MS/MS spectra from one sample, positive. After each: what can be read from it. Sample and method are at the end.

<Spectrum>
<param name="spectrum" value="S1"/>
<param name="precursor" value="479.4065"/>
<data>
  <peak mz="95.050" intensity="5" annotation="C6H7O+"/>
  <peak mz="95.084" intensity="7" annotation="C7H11+"/>
  <peak mz="109.100" intensity="9" annotation="C8H13+"/>
  <peak mz="123.079" intensity="32" annotation="C8H11O+"/>
  <peak mz="123.115" intensity="5"/>
  <peak mz="137.095" intensity="15" annotation="C9H13O+"/>
  <peak mz="151.112" intensity="100" annotation="C10H15O+"/>
  <peak mz="152.116" intensity="12"/>
  <peak mz="169.123" intensity="8" annotation="C10H17O2+"/>
  <peak mz="293.277" intensity="6"/>
  <peak mz="311.298" intensity="7"/>
  <peak mz="403.355" intensity="8" annotation="C27H47O2+"/>
  <peak mz="443.384" intensity="6" annotation="C30H51O2+"/>
  <peak mz="443.391" intensity="7" annotation="C30H51O2+"/>
  <peak mz="444.388" intensity="6"/>
  <peak mz="445.360" intensity="8"/>
  <peak mz="461.400" intensity="12" annotation="C30H53O3+"/>
  <peak mz="463.377" intensity="24" annotation="C29H51O4+"/>
</data>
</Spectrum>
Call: Tentative composition C30H55O4+. Another ion of the same compound would help confirm this. Retention time: 15.9 min.

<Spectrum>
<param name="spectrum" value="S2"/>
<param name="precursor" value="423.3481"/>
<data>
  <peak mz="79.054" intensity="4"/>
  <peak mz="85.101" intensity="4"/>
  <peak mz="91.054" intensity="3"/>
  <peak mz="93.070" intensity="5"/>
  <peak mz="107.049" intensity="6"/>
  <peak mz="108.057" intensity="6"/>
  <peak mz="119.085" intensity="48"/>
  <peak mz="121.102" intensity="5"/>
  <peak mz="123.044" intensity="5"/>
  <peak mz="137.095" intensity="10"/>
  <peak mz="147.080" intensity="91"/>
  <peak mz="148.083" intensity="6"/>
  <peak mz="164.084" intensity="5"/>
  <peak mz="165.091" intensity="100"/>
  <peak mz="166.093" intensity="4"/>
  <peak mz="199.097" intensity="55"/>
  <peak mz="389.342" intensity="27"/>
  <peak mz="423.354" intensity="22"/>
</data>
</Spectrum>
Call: Tentative formulas, best first: C26H47O4+ (94% of fragment height). The first would be C26H46O4 as [M+H]+. Assuming C26H47O4+: fragments: 199.097 C10H15O4+, 165.091 C10H13O2+, 147.080 C10H11O+, 137.095 C9H13O+, 123.044 C7H7O2+, 119.085 C9H11+, 107.049 C7H7O+, 93.070 C7H9+. Retention time: 15.9 min.

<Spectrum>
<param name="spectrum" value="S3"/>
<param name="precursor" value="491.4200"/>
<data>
  <peak mz="109.102" intensity="82" annotation="C8H13+"/>
  <peak mz="111.116" intensity="48" annotation="C8H15+"/>
  <peak mz="121.102" intensity="64"/>
  <peak mz="123.045" intensity="83" annotation="C7H7O2+"/>
  <peak mz="135.078" intensity="51" annotation="C4H11N2O3+"/>
  <peak mz="151.113" intensity="61" annotation="C10H15O+"/>
  <peak mz="163.075" intensity="55" annotation="C10H11O2+"/>
  <peak mz="163.146" intensity="48" annotation="C7H19N2O2+"/>
  <peak mz="167.106" intensity="56" annotation="C10H15O2+"/>
  <peak mz="181.089" intensity="69"/>
  <peak mz="423.369" intensity="73"/>
  <peak mz="439.357" intensity="56"/>
  <peak mz="455.360" intensity="50"/>
  <peak mz="456.349" intensity="57"/>
  <peak mz="473.357" intensity="88"/>
  <peak mz="473.386" intensity="87"/>
  <peak mz="475.404" intensity="100"/>
  <peak mz="491.423" intensity="99" annotation="C30H55N2O3+ precursor"/>
</data>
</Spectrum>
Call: Tentative composition C30H55N2O3+. Another ion of the same compound would help confirm this. Retention time: 16.2 min.

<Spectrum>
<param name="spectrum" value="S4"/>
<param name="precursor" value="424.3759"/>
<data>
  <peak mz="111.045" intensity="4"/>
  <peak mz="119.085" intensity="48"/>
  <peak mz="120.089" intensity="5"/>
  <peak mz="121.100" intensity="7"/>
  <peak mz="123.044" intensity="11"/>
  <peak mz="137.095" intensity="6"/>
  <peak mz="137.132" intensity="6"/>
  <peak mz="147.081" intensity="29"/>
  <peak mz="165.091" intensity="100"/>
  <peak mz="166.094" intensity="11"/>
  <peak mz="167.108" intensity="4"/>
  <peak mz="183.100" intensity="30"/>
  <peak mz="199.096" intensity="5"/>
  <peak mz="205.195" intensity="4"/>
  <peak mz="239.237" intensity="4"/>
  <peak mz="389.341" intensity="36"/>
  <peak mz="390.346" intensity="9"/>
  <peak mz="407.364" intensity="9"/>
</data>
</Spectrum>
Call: Losses from the precursor: H2O + NH3 to 389.341. Tentative formulas, best first: C26H50NO3+ (85% of fragment height). Retention time: 15.9 min.

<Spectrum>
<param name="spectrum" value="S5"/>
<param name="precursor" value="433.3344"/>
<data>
  <peak mz="71.086" intensity="7" annotation="C5H11+"/>
  <peak mz="85.101" intensity="19" annotation="C6H13+"/>
  <peak mz="95.086" intensity="11" annotation="C7H11+"/>
  <peak mz="99.115" intensity="5" annotation="C7H15+"/>
  <peak mz="109.102" intensity="5" annotation="C8H13+"/>
  <peak mz="123.080" intensity="21" annotation="C8H11O+"/>
  <peak mz="123.116" intensity="5" annotation="C9H15+"/>
  <peak mz="127.147" intensity="8" annotation="C9H19+"/>
  <peak mz="133.100" intensity="7"/>
  <peak mz="141.165" intensity="9" annotation="C10H21+"/>
  <peak mz="147.080" intensity="5" annotation="C10H11O+"/>
  <peak mz="149.023" intensity="48" annotation="C8H5O3+"/>
  <peak mz="151.111" intensity="100" annotation="C10H15O+"/>
  <peak mz="152.116" intensity="8"/>
  <peak mz="195.063" intensity="5" annotation="C10H11O4+"/>
  <peak mz="265.254" intensity="6" annotation="C18H33O+"/>
  <peak mz="335.329" intensity="14" annotation="C23H43O+"/>
  <peak mz="369.349" intensity="4"/>
</data>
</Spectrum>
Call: Likely formula C27H44O4 ([M+H]+, ion C27H45O4+). Class: Benzene and substituted derivatives. This scan alone may not settle the call. Retention time: 16.1 min.
Structure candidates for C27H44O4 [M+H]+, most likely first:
0.28 2-O-decyl 1-O-nonyl benzene-1,2-dicarboxylate, CCCCCCCCCCOC(=O)c1ccccc1C(=O)OCCCCCCCCC
0.03 CC(C)CCCCCCCOC(=O)c1ccccc1C(=O)OCCCCCCC(C)C
0.03 CC(CCCOC(=O)c1ccccc1C(=O)OCCC(C)CC(C)(C)C)CC(C)(C)C (in silico)
0.66 not listed

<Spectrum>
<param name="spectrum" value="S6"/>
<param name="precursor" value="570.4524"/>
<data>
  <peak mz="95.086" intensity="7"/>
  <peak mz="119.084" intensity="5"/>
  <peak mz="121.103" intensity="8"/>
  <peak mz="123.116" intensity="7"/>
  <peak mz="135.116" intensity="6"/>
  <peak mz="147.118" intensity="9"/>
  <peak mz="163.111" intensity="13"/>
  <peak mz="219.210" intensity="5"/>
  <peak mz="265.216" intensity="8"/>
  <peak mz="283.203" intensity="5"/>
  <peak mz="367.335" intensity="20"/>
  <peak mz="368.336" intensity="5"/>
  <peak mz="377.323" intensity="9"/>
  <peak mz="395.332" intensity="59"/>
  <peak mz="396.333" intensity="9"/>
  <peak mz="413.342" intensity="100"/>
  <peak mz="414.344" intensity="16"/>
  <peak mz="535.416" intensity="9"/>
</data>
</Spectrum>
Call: Tentative formulas, best first: C36H60NO4+ (92% of fragment height). Assuming C36H60NO4+: fragments: 535.416 C36H55O3+, 413.342 C28H45O2+, 395.332 C28H43O+, 377.323 C28H41+, 367.335 C27H43+, 283.203 C20H27O+, 265.216 C17H29O2+, 219.210 C16H27+, 163.111 C11H15O+, 147.118 C11H15+, 135.116 C10H15+, 123.116 C9H15+, 119.084 C9H11+, 95.086 C7H11+. Retention time: 15.9 min.

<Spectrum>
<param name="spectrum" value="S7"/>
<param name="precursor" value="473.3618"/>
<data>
  <peak mz="95.084" intensity="4"/>
  <peak mz="163.075" intensity="34" annotation="C10H11O2+"/>
  <peak mz="163.112" intensity="5" annotation="C11H15O+"/>
  <peak mz="167.107" intensity="6" annotation="C10H15O2+"/>
  <peak mz="181.086" intensity="5" annotation="C10H13O3+"/>
  <peak mz="191.104" intensity="3"/>
  <peak mz="191.179" intensity="3"/>
  <peak mz="299.274" intensity="3"/>
  <peak mz="317.252" intensity="3"/>
  <peak mz="317.285" intensity="7" annotation="C22H37O+"/>
  <peak mz="335.257" intensity="12" annotation="C21H35O3+"/>
  <peak mz="335.293" intensity="4"/>
  <peak mz="345.279" intensity="23" annotation="C23H37O2+"/>
  <peak mz="359.257" intensity="8" annotation="C23H35O3+"/>
  <peak mz="363.289" intensity="100" annotation="C23H39O3+"/>
  <peak mz="364.293" intensity="12"/>
  <peak mz="455.352" intensity="8" annotation="C30H47O3+"/>
  <peak mz="473.363" intensity="18" annotation="C30H49O4+ precursor"/>
</data>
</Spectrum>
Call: Likely formula C30H48O4 ([M+H]+, ion C30H49O4+). Retention time: 16.1 min.

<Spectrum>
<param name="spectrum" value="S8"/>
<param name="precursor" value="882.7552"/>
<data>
  <peak mz="95.085" intensity="3"/>
  <peak mz="123.080" intensity="33" annotation="C8H11O+"/>
  <peak mz="151.111" intensity="15" annotation="C10H15O+"/>
  <peak mz="293.286" intensity="4"/>
  <peak mz="433.369" intensity="100" annotation="C28H49O3+"/>
  <peak mz="434.371" intensity="19"/>
</data>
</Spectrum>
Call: Tentative composition C56H100NO6+. Retention time: 16.2 min.

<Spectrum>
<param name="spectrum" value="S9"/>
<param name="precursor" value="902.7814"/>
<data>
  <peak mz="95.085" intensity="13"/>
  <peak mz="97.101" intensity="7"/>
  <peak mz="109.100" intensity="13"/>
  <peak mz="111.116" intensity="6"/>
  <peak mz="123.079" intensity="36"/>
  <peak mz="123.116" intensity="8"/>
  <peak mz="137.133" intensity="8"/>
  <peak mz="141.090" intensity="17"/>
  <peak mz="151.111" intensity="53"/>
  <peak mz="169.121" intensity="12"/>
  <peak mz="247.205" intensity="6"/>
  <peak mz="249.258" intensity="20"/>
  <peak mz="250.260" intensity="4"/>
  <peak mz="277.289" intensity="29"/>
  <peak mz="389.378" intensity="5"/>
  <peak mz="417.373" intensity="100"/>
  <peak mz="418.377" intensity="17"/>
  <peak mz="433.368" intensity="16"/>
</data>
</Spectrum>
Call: Small ions: 137.133 C10H17+, 111.116 C8H15+, 97.101 C7H13+. Retention time: 15.9 min.

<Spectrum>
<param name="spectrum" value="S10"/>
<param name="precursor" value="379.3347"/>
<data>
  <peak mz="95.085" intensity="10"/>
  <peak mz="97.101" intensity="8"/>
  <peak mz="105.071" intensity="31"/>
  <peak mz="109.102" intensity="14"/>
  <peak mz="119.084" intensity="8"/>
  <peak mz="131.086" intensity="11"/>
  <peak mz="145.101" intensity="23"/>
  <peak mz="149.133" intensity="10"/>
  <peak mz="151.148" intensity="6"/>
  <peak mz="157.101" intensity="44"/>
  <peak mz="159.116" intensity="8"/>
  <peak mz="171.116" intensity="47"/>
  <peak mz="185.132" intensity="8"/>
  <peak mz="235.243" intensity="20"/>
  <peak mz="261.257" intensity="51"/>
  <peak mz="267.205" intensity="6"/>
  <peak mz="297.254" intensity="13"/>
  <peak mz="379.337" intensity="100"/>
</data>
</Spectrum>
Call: Tentative formulas, best first: C28H43+ (97% of fragment height); C23H43N2O2+ (100% of fragment height). Assuming C28H43+: fragment formulas: 297.254 C22H33+, 261.257 C19H33+, 235.243 C17H31+, 185.132 C14H17+, 171.116 C13H15+, 159.116 C12H15+, 157.101 C12H13+, 151.148 C11H19+, 145.101 C11H13+, 131.086 C10H11+, 119.084 C9H11+, 109.102 C8H13+, 105.071 C8H9+, 97.101 C7H13+, 95.085 C7H11+. Retention time: 16.3 min.

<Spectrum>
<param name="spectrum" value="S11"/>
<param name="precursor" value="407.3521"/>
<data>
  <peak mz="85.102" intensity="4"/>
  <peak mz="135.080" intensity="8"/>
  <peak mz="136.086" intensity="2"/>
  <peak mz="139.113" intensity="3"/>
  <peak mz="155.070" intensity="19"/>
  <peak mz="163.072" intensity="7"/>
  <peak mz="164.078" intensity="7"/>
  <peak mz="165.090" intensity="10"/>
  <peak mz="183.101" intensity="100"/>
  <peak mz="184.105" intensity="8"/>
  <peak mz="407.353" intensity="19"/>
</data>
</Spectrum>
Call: Tentative formulas, best first: C26H47O3+ (62% of fragment height). Assuming C26H47O3+: main product ions: 183.101 C10H15O3+, 165.090 C10H13O2+, 155.070 C8H11O3+, 135.080 C9H11O+, 85.102 C6H13+. Retention time: 16.3 min.

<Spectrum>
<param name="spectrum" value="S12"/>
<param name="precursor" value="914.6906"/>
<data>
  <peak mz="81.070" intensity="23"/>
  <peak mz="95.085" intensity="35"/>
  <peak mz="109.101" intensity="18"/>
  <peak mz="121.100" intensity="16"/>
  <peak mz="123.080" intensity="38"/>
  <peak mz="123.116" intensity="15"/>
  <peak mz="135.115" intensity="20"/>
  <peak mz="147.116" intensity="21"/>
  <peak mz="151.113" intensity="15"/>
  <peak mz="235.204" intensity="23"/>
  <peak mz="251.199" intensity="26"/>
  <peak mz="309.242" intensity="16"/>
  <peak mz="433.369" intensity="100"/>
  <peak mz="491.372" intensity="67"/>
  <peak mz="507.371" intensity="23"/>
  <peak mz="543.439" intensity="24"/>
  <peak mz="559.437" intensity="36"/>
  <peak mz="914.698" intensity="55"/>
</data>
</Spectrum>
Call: Unknown. Retention time: 16.2 min.

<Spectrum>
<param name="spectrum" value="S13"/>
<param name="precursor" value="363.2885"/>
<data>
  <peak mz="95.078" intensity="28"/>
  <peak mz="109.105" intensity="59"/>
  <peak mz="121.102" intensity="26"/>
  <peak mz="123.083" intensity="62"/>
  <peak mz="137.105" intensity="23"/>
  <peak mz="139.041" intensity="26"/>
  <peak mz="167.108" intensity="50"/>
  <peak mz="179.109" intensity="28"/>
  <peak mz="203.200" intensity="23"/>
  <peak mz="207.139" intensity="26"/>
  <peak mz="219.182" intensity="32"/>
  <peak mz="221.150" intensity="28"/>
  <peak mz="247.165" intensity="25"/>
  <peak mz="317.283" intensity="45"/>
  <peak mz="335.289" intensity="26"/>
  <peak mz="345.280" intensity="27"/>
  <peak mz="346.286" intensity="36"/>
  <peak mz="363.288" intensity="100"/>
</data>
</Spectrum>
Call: Tentative composition C23H39O3+. Much of the strong signal is not assigned to this ion. Retention time: 15.8 min.

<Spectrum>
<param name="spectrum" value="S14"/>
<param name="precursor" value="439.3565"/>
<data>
  <peak mz="109.100" intensity="17" annotation="C8H13+"/>
  <peak mz="123.082" intensity="10" annotation="C8H11O+"/>
  <peak mz="125.023" intensity="9"/>
  <peak mz="147.082" intensity="23"/>
  <peak mz="151.076" intensity="17" annotation="C9H11O2+"/>
  <peak mz="155.036" intensity="17"/>
  <peak mz="161.060" intensity="9" annotation="C10H9O2+"/>
  <peak mz="163.075" intensity="8" annotation="C10H11O2+"/>
  <peak mz="165.091" intensity="30" annotation="C10H13O2+"/>
  <peak mz="179.071" intensity="24"/>
  <peak mz="187.152" intensity="10"/>
  <peak mz="189.164" intensity="14" annotation="C14H21+"/>
  <peak mz="389.337" intensity="17" annotation="C26H45O2+"/>
  <peak mz="405.354" intensity="14"/>
  <peak mz="405.380" intensity="9"/>
  <peak mz="421.342" intensity="26" annotation="C30H45O+"/>
  <peak mz="423.373" intensity="21"/>
  <peak mz="439.355" intensity="100" annotation="C30H47O2+ precursor"/>
</data>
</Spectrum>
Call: Tentative composition C30H47O2+. Retention time: 16.2 min.

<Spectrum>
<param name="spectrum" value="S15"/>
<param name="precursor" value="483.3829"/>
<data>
  <peak mz="95.085" intensity="1" annotation="C7H11+"/>
  <peak mz="189.163" intensity="2" annotation="C14H21+"/>
  <peak mz="191.180" intensity="23" annotation="C14H23+"/>
  <peak mz="192.185" intensity="2"/>
  <peak mz="203.178" intensity="3" annotation="C15H23+"/>
  <peak mz="209.190" intensity="6" annotation="C14H25O+"/>
  <peak mz="215.177" intensity="1" annotation="C16H23+"/>
  <peak mz="219.173" intensity="2" annotation="C15H23O+"/>
  <peak mz="221.189" intensity="1" annotation="C15H25O+"/>
  <peak mz="233.187" intensity="1" annotation="C16H25O+"/>
  <peak mz="251.199" intensity="9" annotation="C16H27O2+"/>
  <peak mz="279.195" intensity="4" annotation="C17H27O3+"/>
  <peak mz="387.293" intensity="1" annotation="C25H39O3+"/>
  <peak mz="405.354" intensity="3" annotation="C30H45+"/>
  <peak mz="423.363" intensity="7" annotation="C30H47O+"/>
  <peak mz="424.365" intensity="1"/>
  <peak mz="465.373" intensity="2" annotation="C32H49O2+"/>
  <peak mz="483.385" intensity="100" annotation="C32H51O3+ precursor"/>
</data>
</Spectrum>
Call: Likely formula C32H50O3 ([M+H]+, ion C32H51O3+). Retention time: 15.8 min.

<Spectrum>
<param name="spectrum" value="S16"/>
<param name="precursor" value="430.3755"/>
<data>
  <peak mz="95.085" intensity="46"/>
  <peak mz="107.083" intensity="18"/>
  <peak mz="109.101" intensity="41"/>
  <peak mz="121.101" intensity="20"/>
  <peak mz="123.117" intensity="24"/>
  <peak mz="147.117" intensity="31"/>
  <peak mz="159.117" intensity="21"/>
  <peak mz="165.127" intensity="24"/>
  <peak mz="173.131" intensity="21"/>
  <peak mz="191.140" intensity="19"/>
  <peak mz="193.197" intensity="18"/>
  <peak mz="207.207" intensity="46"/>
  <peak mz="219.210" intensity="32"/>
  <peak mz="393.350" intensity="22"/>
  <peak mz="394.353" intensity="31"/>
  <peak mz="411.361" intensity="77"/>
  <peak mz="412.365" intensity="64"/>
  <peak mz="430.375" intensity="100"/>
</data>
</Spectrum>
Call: Tentative composition C29H49O2+. What was isolated is the M+1 isotope of that ion. Retention time: 16.1 min.

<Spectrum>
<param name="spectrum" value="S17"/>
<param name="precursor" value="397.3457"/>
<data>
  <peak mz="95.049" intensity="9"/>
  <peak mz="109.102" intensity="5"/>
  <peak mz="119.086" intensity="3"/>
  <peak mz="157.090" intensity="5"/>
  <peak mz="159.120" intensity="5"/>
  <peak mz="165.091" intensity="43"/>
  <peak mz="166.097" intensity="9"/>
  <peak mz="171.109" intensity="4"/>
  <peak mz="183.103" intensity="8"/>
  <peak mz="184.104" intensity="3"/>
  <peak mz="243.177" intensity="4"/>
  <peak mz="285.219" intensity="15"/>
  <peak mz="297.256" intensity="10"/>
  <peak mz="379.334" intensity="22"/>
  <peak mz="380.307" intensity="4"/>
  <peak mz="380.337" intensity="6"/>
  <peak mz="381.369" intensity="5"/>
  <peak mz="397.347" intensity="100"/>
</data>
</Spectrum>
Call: Tentative composition C28H45O+. Retention time: 16.0 min.

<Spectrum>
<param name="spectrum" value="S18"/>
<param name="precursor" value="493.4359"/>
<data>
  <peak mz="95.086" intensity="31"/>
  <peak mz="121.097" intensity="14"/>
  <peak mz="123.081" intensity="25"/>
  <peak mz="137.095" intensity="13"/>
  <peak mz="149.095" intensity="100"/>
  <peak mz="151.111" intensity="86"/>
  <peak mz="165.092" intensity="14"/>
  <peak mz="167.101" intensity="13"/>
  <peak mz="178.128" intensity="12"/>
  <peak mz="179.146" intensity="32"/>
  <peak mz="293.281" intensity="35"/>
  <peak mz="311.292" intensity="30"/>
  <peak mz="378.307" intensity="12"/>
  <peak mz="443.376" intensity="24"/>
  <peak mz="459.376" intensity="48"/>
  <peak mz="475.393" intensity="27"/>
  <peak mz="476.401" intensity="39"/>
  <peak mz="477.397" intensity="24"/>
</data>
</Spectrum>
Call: Not annotated. Retention time: 15.9 min.

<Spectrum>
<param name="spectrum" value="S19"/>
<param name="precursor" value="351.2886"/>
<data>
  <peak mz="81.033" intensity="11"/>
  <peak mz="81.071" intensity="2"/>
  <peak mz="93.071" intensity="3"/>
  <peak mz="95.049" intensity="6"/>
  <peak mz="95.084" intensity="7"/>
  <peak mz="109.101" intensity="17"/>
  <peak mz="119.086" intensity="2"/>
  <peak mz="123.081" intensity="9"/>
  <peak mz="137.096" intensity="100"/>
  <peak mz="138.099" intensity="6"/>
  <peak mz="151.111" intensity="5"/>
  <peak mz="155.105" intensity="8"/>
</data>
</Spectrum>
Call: Tentative formulas, best first: C22H39O3+ (92% of fragment height). Assuming C22H39O3+: fragments: 155.105 C9H15O2+, 151.111 C10H15O+, 137.096 C9H13O+, 123.081 C8H11O+, 109.101 C8H13+, 95.084 C7H11+, 95.049 C6H7O+, 81.033 C5H5O+. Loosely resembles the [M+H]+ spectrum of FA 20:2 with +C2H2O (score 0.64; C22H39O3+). Retention time: 16.3 min.

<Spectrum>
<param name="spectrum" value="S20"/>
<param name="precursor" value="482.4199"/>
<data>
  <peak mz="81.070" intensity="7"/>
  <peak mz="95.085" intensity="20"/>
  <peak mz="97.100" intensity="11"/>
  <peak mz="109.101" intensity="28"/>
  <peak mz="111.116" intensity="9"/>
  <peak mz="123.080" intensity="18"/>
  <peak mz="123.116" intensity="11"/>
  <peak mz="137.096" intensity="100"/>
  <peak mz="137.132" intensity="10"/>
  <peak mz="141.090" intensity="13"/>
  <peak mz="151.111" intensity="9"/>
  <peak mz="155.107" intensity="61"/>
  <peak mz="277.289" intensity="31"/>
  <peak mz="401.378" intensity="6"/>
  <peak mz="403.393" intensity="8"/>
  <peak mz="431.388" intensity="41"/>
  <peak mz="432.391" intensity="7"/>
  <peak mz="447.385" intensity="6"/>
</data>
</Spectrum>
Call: Tentative formulas, best first: C29H56NO4+ (100% of fragment height). Assuming C29H56NO4+: assigned ions: 447.385 C29H51O3+, 403.393 C28H51O+, 401.378 C28H49O+, 277.289 C20H37+, 155.107 C9H15O2+, 151.111 C10H15O+, 141.090 C8H13O2+, 137.132 C10H17+, 137.096 C9H13O+, 123.116 C9H15+, 123.080 C8H11O+, 111.116 C8H15+, 109.101 C8H13+, 97.100 C7H13+, 95.085 C7H11+, 81.070 C6H9+. Retention time: 16.3 min.

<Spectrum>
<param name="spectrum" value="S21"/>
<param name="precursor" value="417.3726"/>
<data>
  <peak mz="81.071" intensity="14" annotation="C6H9+"/>
  <peak mz="95.086" intensity="47" annotation="C7H11+"/>
  <peak mz="97.101" intensity="11" annotation="C7H13+"/>
  <peak mz="109.101" intensity="20" annotation="C8H13+"/>
  <peak mz="111.116" intensity="7" annotation="C8H15+"/>
  <peak mz="123.080" intensity="50" annotation="C8H11O+"/>
  <peak mz="123.116" intensity="20" annotation="C9H15+"/>
  <peak mz="137.132" intensity="7" annotation="C10H17+"/>
  <peak mz="141.091" intensity="77" annotation="C8H13O2+"/>
  <peak mz="151.111" intensity="30" annotation="C10H15O+"/>
  <peak mz="151.147" intensity="6" annotation="C11H19+"/>
  <peak mz="169.122" intensity="29" annotation="C10H17O2+"/>
  <peak mz="277.288" intensity="10" annotation="C20H37+"/>
  <peak mz="371.367" intensity="19" annotation="C27H47+"/>
  <peak mz="389.379" intensity="94" annotation="C27H49O+"/>
  <peak mz="390.380" intensity="18"/>
  <peak mz="399.362" intensity="7" annotation="C28H47O+"/>
  <peak mz="417.373" intensity="100" annotation="C28H49O2+ precursor"/>
</data>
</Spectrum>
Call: Tentative composition C28H49O2+. This scan alone may not settle the call. Retention time: 16.0 min.

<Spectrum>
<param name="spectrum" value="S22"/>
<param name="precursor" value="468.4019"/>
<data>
  <peak mz="95.086" intensity="36" annotation="C7H11+"/>
  <peak mz="109.101" intensity="21" annotation="C8H13+"/>
  <peak mz="123.081" intensity="100" annotation="C8H11O+"/>
  <peak mz="141.091" intensity="59" annotation="C8H13O2+"/>
  <peak mz="151.111" intensity="53" annotation="C10H15O+"/>
  <peak mz="169.122" intensity="21" annotation="C10H17O2+"/>
  <peak mz="189.164" intensity="26" annotation="C14H21+"/>
  <peak mz="191.179" intensity="46" annotation="C14H23+"/>
  <peak mz="203.180" intensity="20" annotation="C15H23+"/>
  <peak mz="205.195" intensity="28" annotation="C15H25+"/>
  <peak mz="217.195" intensity="26" annotation="C16H25+"/>
  <peak mz="245.227" intensity="18" annotation="C18H29+"/>
  <peak mz="249.258" intensity="21" annotation="C18H33+"/>
  <peak mz="277.289" intensity="54" annotation="C20H37+"/>
  <peak mz="407.368" intensity="51"/>
  <peak mz="408.372" intensity="36"/>
  <peak mz="417.374" intensity="80"/>
  <peak mz="418.378" intensity="16"/>
</data>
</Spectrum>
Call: Likely formula C28H50O4 ([M+NH4]+, ion C28H54NO4+). Retention time: 15.8 min.

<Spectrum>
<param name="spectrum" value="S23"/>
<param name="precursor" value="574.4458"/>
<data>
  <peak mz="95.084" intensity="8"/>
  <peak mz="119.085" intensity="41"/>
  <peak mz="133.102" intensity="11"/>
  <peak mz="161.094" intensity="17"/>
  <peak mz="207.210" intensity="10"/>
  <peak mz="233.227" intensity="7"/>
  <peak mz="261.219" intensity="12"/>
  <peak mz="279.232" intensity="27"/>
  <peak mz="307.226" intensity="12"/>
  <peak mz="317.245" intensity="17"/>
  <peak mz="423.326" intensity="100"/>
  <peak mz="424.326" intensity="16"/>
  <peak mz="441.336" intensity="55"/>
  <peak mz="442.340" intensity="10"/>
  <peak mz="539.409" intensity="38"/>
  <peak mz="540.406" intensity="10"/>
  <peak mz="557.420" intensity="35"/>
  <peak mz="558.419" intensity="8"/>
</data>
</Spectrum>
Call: Losses from the precursor: NH3 to 557.420, H2O + NH3 to 539.409. Tentative formulas, best first: C30H60N3O7+ (100% of fragment height). Retention time: 16.3 min.

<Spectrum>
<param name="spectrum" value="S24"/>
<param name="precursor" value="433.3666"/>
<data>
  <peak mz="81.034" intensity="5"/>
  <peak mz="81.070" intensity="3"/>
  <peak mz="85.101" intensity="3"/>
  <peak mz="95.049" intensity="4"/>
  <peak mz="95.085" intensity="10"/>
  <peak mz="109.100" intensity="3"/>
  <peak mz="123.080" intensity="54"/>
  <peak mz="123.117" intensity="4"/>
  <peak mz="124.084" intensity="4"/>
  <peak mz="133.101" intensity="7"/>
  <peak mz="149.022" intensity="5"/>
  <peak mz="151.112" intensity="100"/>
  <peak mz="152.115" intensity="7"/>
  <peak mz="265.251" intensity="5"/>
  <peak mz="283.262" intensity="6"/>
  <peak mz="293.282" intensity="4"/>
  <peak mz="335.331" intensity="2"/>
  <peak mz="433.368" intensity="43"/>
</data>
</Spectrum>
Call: Tentative formulas, best first: C28H49O3+ (92% of fragment height). Assuming C28H49O3+: fragments: 293.282 C20H37O+, 283.262 C18H35O2+, 265.251 C18H33O+, 151.112 C10H15O+, 123.117 C9H15+, 123.080 C8H11O+, 95.085 C7H11+, 81.034 C5H5O+. Retention time: 16.1 min.

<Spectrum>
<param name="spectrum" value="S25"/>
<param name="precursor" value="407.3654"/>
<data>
  <peak mz="95.084" intensity="10" annotation="C7H11+"/>
  <peak mz="109.100" intensity="28" annotation="C8H13+"/>
  <peak mz="121.062" intensity="9"/>
  <peak mz="121.101" intensity="10"/>
  <peak mz="135.079" intensity="32"/>
  <peak mz="147.115" intensity="9" annotation="C11H15+"/>
  <peak mz="149.059" intensity="14"/>
  <peak mz="149.129" intensity="8"/>
  <peak mz="161.131" intensity="9"/>
  <peak mz="163.075" intensity="69"/>
  <peak mz="177.164" intensity="7" annotation="C13H21+"/>
  <peak mz="189.164" intensity="12" annotation="C14H21+"/>
  <peak mz="191.177" intensity="22" annotation="C14H23+"/>
  <peak mz="201.164" intensity="8" annotation="C15H21+"/>
  <peak mz="203.179" intensity="18" annotation="C15H23+"/>
  <peak mz="205.195" intensity="9" annotation="C15H25+"/>
  <peak mz="217.195" intensity="24" annotation="C16H25+"/>
  <peak mz="407.370" intensity="100" annotation="C30H47+ precursor"/>
</data>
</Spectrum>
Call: Likely formula C30H50O2 ([M+H-2H2O]+, ion C30H47+). Retention time: 15.8 min.

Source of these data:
Organism or sample type: Euphorbia milii
Acquired on: Maxis II q-TOF
Preparation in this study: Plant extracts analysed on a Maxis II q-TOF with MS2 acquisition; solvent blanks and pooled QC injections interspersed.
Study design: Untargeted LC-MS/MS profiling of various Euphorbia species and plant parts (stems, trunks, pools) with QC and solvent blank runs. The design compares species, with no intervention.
Project: Various plant parts
Accession: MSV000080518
